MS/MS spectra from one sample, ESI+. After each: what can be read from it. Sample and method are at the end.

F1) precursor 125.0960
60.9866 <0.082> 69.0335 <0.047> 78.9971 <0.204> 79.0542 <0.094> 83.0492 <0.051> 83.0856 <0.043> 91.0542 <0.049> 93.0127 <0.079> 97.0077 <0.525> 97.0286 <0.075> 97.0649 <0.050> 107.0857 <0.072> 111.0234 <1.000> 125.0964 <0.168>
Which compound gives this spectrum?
Ion C8H13O+, likely [M+H]+ of C8H12O; structure open. Some main peaks are unassigned, so the spectrum may be mixed. The spectrum may be mixed. Eluted at 4.2 min. CE 60.

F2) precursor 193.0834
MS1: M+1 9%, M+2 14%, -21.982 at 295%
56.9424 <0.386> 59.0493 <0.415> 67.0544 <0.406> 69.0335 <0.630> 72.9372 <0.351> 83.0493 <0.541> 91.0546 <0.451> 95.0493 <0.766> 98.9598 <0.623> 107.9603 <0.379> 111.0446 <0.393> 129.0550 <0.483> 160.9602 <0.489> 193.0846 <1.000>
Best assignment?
Ion C9H14NaO3+, likely [M+Na]+ of C9H14O3; structure open. This ion alone may not settle the call. Eluted at 4.3 min. CE 60.
Assigned peaks: 59.0493 C3H7O+; 67.0544 C5H7+; 69.0335 C4H5O+; 83.0493 C5H7O+; 91.0546 C7H7+; 95.0493 C6H7O+; 111.0446 C6H7O2+; 129.0550 C6H9O3+; 193.0846 precursor

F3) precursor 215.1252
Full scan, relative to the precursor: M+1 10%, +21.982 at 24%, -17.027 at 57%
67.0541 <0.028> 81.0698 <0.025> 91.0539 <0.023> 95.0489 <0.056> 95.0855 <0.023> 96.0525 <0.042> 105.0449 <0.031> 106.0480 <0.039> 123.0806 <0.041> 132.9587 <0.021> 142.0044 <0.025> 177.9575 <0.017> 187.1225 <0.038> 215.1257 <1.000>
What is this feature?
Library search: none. Formula: undetermined. Small ions: 105.0449 C6H5N2+. Eluted at 4.7 min. CE 60.

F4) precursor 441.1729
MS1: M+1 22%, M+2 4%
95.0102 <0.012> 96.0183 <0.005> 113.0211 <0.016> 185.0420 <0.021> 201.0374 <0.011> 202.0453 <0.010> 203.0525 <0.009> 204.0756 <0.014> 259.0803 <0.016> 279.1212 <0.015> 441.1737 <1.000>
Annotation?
Tentatively COc1cc(CCCO)ccc1OC(CO)COC1OC(CO)C(O)C(O)C1O or a related isomer (C19H30O10, [M+Na]+). Eluted at 4.4 min. CE 60.
Assigned peaks: 95.0102 C3H4NaO2+; 113.0211 C3H6NaO3+; 185.0420 C6H10NaO5+; 201.0374 C6H10NaO6+; 203.0525 C6H12NaO6+; 204.0756 C10H13NaO3+•; 279.1212 C13H20NaO5+; 441.1737 precursor
Structure candidates for C19H30O10 [M+Na]+, most likely first: COc1cc(CCCO)ccc1OC(CO)COC1OC(CO)C(O)C(O)C1O 0.18; CCC(O)c1ccc(OC(CO)COC2OC(CO)C(O)C(O)C2O)c(OC)c1 0.04; not listed 0.78

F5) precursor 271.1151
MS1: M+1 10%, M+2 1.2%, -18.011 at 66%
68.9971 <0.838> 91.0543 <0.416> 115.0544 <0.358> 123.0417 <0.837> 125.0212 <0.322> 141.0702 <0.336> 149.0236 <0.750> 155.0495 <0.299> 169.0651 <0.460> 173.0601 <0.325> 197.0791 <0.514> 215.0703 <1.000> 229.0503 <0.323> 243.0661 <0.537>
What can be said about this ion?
Best ion formula, uncertain: C11H20NaO6+. A better scan would help confirm this. Eluted at 4.4 min. CE 60.
Assigned peaks: 68.9971 C3HO2+; 91.0543 C7H7+; 115.0544 C9H7+; 123.0417 C5H8NaO2+; 125.0212 C4H6NaO3+; 141.0702 C11H9+; 197.0791 C8H14NaO4+

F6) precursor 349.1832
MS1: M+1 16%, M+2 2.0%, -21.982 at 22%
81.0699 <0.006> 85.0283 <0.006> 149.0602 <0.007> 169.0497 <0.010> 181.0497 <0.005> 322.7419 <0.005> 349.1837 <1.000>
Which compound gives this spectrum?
Likely heptaethylene glycol, OCCOCCOCCOCCOCCOCCOCCO (C14H30O8, [M+Na]+). This ion alone may not settle the call. Eluted at 4.4 min. CE 60.
Assigned peaks: 81.0699 C6H9+; 85.0283 C4H5O2+; 149.0602 C9H9O2+; 169.0497 C8H9O4+; 349.1837 precursor

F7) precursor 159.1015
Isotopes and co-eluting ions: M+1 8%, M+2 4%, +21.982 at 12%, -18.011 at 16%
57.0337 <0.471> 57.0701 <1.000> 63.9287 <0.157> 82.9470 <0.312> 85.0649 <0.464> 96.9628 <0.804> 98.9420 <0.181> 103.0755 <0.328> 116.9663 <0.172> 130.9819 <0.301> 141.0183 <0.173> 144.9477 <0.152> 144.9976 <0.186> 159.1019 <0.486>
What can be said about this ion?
Ion C8H15O3+, likely [M+H]+ of C8H14O3; structure open. Eluted at 4.7 min. CE 60.

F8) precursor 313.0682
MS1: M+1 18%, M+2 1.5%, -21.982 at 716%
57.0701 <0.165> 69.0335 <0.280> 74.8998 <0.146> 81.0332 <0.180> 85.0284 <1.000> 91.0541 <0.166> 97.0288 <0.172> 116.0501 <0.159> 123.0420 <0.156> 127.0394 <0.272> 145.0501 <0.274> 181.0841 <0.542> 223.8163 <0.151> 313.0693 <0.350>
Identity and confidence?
Likely epicatechin, Oc1cc(O)c2c(c1)OC(c1ccc(O)c(O)c1)C(O)C2 (C15H14O6, [M+Na]+). Class: Flavonoids. This ion alone may not settle the call. Eluted at 4.3 min. CE 60.
Assigned peaks: 57.0701 C4H9+; 69.0335 C4H5O+; 81.0332 C5H5O+; 85.0284 C4H5O2+; 91.0541 C7H7+ benzyl/tropylium; 97.0288 C5H5O2+; 123.0420 C5H8NaO2+; 127.0394 C6H7O3+; 145.0501 C6H9O4+; 313.0693 precursor

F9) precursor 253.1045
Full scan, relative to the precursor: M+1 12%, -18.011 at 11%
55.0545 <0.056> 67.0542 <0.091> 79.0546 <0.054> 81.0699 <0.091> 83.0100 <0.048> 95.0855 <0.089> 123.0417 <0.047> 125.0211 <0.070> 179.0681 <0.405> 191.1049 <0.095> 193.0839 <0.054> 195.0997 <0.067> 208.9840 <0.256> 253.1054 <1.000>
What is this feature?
Ion C11H18NaO5+, likely [M+Na]+ of C11H18O5; structure open. Eluted at 4.4 min. CE 60.
Assigned peaks: 55.0545 C4H7+; 67.0542 C5H7+; 79.0546 C6H7+; 81.0699 C6H9+; 83.0100 C2H4NaO2+; 95.0855 C7H11+; 123.0417 C5H8NaO2+; 125.0211 C4H6NaO3+; 179.0681 C8H12NaO3+; 191.1049 C10H16NaO2+; 193.0839 C9H14NaO3+; 195.0997 C9H16NaO3+; 253.1054 precursor

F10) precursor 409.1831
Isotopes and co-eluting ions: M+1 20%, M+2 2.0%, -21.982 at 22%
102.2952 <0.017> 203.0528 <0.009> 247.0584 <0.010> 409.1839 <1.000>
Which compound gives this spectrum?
Ion formula C19H30NaO8+; adduct and structure open. A better scan would help confirm this. Eluted at 4.6 min. CE 60.
Assigned peaks: 203.0528 C6H12NaO6+; 247.0584 C11H12NaO5+; 409.1839 precursor
Structure candidates for C19H30O8 [M+Na]+, most likely first: Macarangioside D, CC(C=CC1C(CO)=CC(=O)CC1(C)C)OC1OC(CO)C(O)C(O)C1O 0.07; CC(=O)C=CC1C2(C)COC1(C)CC(OC1OC(CO)C(O)C(O)C1O)C2 0.06; CC(=O)C=C(O)C1=C(C)CC(OC2OC(CO)C(O)C(O)C2O)CC1(C)C 0.04; CC(=O)C=CC12OC(CC1(C)C)CC2(C)OC1OC(CO)C(O)C(O)C1O 0.04; CC(COC1OC(CO)C(O)C(O)C1O)C(=O)OCCCCC1=CC=CC1 0.03; not listed 0.76

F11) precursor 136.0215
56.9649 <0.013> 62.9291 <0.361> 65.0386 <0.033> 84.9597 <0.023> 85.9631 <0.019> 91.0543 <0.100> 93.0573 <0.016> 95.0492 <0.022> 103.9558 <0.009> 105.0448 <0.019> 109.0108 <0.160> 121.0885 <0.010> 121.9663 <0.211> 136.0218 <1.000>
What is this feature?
Best ion formula, uncertain: C7H6NS+. The spectrum may be mixed. Eluted at 4.5 min. CE 60.

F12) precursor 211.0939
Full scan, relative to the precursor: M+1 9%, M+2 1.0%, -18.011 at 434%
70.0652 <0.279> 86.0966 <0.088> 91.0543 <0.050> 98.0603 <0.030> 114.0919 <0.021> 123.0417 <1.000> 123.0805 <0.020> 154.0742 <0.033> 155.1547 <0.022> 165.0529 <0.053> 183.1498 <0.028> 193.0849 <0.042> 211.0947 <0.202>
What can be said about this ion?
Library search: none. Formula: undetermined. Small ions: 70.0652 C4H8N+. Possible markers: 70.0652 (proline immonium). Eluted at 4.2 min. CE 60.

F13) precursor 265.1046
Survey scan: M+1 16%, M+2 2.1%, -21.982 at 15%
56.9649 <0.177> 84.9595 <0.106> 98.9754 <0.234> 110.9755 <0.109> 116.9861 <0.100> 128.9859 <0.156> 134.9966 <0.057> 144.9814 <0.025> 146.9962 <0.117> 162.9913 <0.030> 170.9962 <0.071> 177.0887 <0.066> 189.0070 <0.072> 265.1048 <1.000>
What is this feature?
Best ion formula, uncertain: C12H18NaO5+. This ion alone may not settle the call. Some main peaks are unassigned, so the spectrum may be mixed. Eluted at 4.4 min. CE 60.

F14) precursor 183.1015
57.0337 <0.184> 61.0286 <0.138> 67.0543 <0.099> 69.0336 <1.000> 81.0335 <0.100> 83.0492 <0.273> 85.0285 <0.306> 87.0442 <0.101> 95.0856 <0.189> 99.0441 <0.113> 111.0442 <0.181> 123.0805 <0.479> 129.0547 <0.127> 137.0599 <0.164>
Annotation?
Ion C10H15O3+, likely [M+H]+ of C10H14O3; structure open. The spectrum may be mixed. Eluted at 4.4 min. CE 60.
Assigned peaks: 57.0337 C3H5O+; 61.0286 C2H5O2+; 67.0543 C5H7+; 69.0336 C4H5O+; 81.0335 C5H5O+; 83.0492 C5H7O+; 85.0285 C4H5O2+; 87.0442 C4H7O2+; 95.0856 C7H11+; 99.0441 C5H7O2+; 111.0442 C6H7O2+; 123.0805 C8H11O+; 129.0547 C6H9O3+; 137.0599 C8H9O2+

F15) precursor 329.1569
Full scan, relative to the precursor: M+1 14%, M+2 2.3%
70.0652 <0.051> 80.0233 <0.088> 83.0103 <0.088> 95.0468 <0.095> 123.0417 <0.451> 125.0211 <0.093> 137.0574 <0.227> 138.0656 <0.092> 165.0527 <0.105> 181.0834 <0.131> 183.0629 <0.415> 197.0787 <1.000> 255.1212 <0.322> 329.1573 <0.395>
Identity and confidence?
Ion C14H26NaO7+, likely [M+Na]+ of C14H26O7; structure open. Eluted at 4.7 min. CE 60.
Assigned peaks: 83.0103 C2H4NaO2+; 95.0468 C4H8NaO+; 123.0417 C5H8NaO2+; 125.0211 C4H6NaO3+; 137.0574 C6H10NaO2+; 165.0527 C7H10NaO3+; 181.0834 C8H14NaO3+; 183.0629 C7H12NaO4+; 197.0787 C8H14NaO4+; 255.1212 C11H20NaO5+; 329.1573 precursor

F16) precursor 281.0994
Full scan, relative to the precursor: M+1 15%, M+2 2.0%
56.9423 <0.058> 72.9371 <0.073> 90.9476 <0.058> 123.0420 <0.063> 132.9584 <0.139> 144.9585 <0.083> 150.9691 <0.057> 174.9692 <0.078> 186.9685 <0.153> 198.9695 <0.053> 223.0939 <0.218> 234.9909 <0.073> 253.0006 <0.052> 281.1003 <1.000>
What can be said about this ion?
Ion C12H18NaO6+, likely [M+Na]+ of C12H18O6; structure open. Eluted at 4.5 min. CE 60.

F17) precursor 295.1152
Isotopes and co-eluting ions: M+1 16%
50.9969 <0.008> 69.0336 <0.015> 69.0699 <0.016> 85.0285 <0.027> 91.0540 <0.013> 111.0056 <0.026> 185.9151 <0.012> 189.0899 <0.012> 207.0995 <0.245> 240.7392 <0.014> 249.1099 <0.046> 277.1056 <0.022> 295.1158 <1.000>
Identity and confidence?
Ion C13H20NaO6+, likely [M+Na]+ of C13H20O6; structure open. Eluted at 4.3 min. CE 60.
Assigned peaks: 69.0336 C4H5O+; 69.0699 C5H9+; 85.0285 C4H5O2+; 91.0540 C7H7+; 111.0056 C3H4NaO3+; 207.0995 C10H16NaO3+; 249.1099 C12H18NaO4+; 277.1056 C13H18NaO5+; 295.1158 precursor

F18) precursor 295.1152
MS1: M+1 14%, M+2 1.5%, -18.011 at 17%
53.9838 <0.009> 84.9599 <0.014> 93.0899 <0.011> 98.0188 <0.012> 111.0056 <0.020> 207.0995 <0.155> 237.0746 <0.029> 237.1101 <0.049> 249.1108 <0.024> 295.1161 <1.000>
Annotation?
Ion C13H20NaO6+, likely [M+Na]+ of C13H20O6; structure open. Eluted at 4.7 min. CE 60.
Assigned peaks: 111.0056 C3H4NaO3+; 207.0995 C10H16NaO3+; 237.1101 C11H18NaO4+; 249.1108 C12H18NaO4+; 295.1161 precursor

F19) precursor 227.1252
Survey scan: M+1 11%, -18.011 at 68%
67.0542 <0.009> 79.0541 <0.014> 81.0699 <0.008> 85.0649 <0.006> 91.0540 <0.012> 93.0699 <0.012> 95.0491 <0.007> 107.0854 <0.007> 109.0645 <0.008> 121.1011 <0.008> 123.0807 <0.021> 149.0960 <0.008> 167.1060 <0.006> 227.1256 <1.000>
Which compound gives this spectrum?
Ion C10H20NaO4+, likely [M+Na]+ of C10H20O4; structure open. Eluted at 4.6 min. CE 60.
Assigned peaks: 67.0542 C5H7+; 79.0541 C6H7+; 81.0699 C6H9+; 85.0649 C5H9O+; 91.0540 C7H7+; 93.0699 C7H9+; 95.0491 C6H7O+; 107.0854 C8H11+; 109.0645 C7H9O+; 121.1011 C9H13+; 123.0807 C8H11O+; 149.0960 C10H13O+; 167.1060 C10H15O2+; 227.1256 precursor

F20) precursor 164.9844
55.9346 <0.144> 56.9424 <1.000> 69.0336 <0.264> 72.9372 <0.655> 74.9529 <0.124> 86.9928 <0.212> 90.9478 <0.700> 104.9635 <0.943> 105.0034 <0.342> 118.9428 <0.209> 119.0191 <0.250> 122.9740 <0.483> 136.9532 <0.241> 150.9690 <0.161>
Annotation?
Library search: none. Formula: undetermined. Neutral losses: C2H2O to 122.9740, C2H4O2 to 104.9635. Small ions: 69.0336 C4H5O+. The spectrum may be mixed. Eluted at 4.5 min. CE 60.

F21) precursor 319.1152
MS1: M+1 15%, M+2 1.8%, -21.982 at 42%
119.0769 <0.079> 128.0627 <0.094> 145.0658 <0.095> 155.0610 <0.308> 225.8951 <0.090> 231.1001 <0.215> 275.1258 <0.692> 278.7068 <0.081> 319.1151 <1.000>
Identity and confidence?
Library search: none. Formula: undetermined. Neutral losses: CO2 to 275.1258. Small ions: 155.0610 C10H7N2+. Eluted at 4.6 min. CE 60.

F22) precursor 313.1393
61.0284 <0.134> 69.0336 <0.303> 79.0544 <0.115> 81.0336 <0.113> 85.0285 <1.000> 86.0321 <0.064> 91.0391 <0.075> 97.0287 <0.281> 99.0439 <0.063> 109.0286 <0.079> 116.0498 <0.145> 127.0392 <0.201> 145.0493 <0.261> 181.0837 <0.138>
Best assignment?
Tentatively Prulaurasin, N#CC(OC1OC(CO)C(O)C(O)C1O)c1ccccc1 or a related isomer (C14H17NO6, [M+NH4]+). Class: Organooxygen compounds. The spectrum may be mixed. Eluted at 4.3 min. CE 60.
Assigned peaks: 61.0284 C2H5O2+; 69.0336 C4H5O+; 79.0544 C6H7+; 81.0336 C5H5O+; 85.0285 C4H5O2+; 91.0391 C3H7O3+; 97.0287 C5H5O2+; 99.0439 C5H7O2+; 109.0286 C6H5O2+; 116.0498 C8H6N+; 127.0392 C6H7O3+; 145.0493 C6H9O4+
Structure candidates for C14H17NO6 [M+NH4]+, most likely first: Prulaurasin, N#CC(OC1OC(CO)C(O)C(O)C1O)c1ccccc1 0.59; [C-]#[N+]C(OC1OC(CO)C(O)C(O)C1O)c1ccccc1 0.06; not listed 0.35

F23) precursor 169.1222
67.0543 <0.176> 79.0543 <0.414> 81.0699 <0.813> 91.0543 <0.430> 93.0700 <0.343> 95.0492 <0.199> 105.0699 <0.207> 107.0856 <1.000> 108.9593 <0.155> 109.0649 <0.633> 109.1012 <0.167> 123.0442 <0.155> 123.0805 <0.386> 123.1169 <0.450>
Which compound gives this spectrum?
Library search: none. Formula: undetermined. Neutral losses: CH2O2 to 123.1169, C2H6O to 123.0805. Small ions: 123.1169 C9H15+, 123.0805 C8H11O+, 109.1012 C8H13+, 109.0649 C7H9O+, 107.0856 C8H11+, 95.0492 C6H7O+, 93.0700 C7H9+, 81.0699 C6H9+, 79.0543 C6H7+, 67.0543 C5H7+. The spectrum may be mixed. Eluted at 4.5 min. CE 60.

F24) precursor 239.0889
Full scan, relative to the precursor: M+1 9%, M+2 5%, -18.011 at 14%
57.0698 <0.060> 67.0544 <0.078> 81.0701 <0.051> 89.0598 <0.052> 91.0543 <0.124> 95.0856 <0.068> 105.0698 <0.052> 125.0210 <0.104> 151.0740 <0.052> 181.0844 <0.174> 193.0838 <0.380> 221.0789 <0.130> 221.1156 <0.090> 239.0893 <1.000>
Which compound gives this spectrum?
Ion C10H16NaO5+, likely [M+Na]+ of C10H16O5; structure open. Eluted at 4.3 min. CE 60.
Assigned peaks: 57.0698 C4H9+; 67.0544 C5H7+; 81.0701 C6H9+; 89.0598 C4H9O2+; 91.0543 C7H7+; 95.0856 C7H11+; 105.0698 C8H9+; 125.0210 C4H6NaO3+; 151.0740 C7H12NaO2+; 181.0844 C8H14NaO3+; 193.0838 C9H14NaO3+; 221.0789 C10H14NaO4+; 239.0893 precursor

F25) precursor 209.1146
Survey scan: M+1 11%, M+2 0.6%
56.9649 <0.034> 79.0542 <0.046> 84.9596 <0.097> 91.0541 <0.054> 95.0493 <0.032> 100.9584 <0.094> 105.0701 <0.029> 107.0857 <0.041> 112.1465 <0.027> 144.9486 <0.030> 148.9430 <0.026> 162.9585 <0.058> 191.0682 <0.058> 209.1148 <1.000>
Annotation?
Best ion formula, uncertain: C10H18NaO3+. Eluted at 4.5 min. CE 60.

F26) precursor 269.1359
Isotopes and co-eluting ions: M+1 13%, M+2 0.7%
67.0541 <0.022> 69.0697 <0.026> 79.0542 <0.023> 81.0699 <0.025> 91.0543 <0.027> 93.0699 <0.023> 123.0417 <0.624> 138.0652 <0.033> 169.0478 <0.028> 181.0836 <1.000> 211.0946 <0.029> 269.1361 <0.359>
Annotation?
Best ion formula, uncertain: C12H22NaO5+. Eluted at 4.6 min. CE 60.
Assigned peaks: 123.0417 C5H8NaO2+; 181.0836 C8H14NaO3+; 269.1361 precursor

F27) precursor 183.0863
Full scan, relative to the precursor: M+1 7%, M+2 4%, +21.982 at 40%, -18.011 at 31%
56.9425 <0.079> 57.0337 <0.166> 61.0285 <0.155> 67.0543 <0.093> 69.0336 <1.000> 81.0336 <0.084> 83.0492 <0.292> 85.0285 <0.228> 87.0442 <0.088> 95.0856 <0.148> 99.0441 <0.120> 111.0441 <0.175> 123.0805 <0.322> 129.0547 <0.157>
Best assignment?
[M+H]+ of C6H14O6; probably Mannitol, OCC(O)C(O)C(O)C(O)CO or a near isomer. Eluted at 4.5 min. CE 60.
Assigned peaks: 57.0337 C3H5O+; 61.0285 C2H5O2+; 67.0543 C5H7+; 69.0336 C4H5O+; 81.0336 C5H5O+; 83.0492 C5H7O+; 85.0285 C4H5O2+; 87.0442 C4H7O2+; 99.0441 C5H7O2+; 111.0441 C6H7O2+; 129.0547 C6H9O3+
Structure candidates for C6H14O6 [M+H]+, most likely first: Mannitol, OCC(O)C(O)C(O)C(O)CO 0.80; not listed 0.20

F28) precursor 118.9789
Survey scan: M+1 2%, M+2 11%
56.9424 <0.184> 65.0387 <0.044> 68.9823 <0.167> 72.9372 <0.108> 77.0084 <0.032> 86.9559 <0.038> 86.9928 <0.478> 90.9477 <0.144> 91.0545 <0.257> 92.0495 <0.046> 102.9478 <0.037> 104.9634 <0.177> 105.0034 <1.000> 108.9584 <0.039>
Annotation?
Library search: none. Formula: undetermined. Neutral losses: C2H4 to 90.9477, C2H6O to 72.9372. Eluted at 4.4 min. CE 60.

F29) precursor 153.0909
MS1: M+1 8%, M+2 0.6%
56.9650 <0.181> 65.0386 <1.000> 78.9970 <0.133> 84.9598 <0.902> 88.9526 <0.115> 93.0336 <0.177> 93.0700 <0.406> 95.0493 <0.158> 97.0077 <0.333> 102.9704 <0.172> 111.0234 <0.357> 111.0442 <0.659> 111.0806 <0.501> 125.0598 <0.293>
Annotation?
Best ion formula, uncertain: C9H13O2+. Eluted at 4.3 min. CE 60.
Assigned peaks: 65.0386 C5H5+; 93.0336 C6H5O+; 93.0700 C7H9+; 95.0493 C6H7O+; 111.0442 C6H7O2+; 111.0806 C7H11O+; 125.0598 C7H9O2+

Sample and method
Species: Cormus domestica
MS platform: Thermo Q Exactive Orbitrap
Study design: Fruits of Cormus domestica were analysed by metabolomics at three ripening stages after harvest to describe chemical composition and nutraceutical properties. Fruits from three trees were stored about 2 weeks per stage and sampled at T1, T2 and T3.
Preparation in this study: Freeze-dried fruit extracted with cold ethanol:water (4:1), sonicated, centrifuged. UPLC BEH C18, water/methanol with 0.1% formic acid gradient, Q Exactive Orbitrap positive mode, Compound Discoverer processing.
Method: positive mode, data-dependent top5 MS2
Extract: ethanol:water 4:1
Time: T1 (harvest ripening stage 1)
Material: fruit
Dataset: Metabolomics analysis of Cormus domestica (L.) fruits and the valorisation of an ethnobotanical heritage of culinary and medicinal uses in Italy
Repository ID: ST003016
